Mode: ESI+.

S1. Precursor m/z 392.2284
strong (>30%): 113.0597 [C6H9O2+]
medium (5-30%): 149.0234 [C8H5O3+] 301.1656 [C15H25O6+] 315.1595 329.1745 357.1681 357.2075 375.1796
Result: Best ion formula, uncertain: C18H34NO8+. Estimated probability 0.81. Retention time: 517 s.

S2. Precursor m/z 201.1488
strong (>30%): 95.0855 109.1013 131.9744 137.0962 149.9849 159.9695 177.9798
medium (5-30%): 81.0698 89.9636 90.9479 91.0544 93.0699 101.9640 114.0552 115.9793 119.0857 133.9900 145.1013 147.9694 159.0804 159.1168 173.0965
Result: Best ion formula, uncertain: C11H21O3+. Some main peaks are unassigned, so the spectrum may be mixed. Retention time: 572 s.

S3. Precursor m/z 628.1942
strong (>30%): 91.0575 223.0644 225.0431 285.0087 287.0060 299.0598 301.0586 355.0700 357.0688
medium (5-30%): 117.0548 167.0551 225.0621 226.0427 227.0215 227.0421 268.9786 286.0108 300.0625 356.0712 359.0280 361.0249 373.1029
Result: By mass alone: 117.0548 C5H9O3+. Retention time: 664 s.

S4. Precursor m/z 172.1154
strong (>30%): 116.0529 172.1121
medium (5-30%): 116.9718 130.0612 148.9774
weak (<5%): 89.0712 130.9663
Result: Precursor loses C4H8 to 116.0529. By mass alone: 89.0712 C3H9N2O+. Retention time: 690 s.

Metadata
Source given for the study: environmental samples
Instrument: Q Exactive
Study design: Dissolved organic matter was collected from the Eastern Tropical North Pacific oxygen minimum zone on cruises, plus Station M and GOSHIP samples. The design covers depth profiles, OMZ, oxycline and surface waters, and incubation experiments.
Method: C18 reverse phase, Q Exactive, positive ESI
Extract: solid phase extraction (PPL), methanol
Material: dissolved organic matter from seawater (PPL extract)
Dataset: Lab ETNP 2017 and 2018
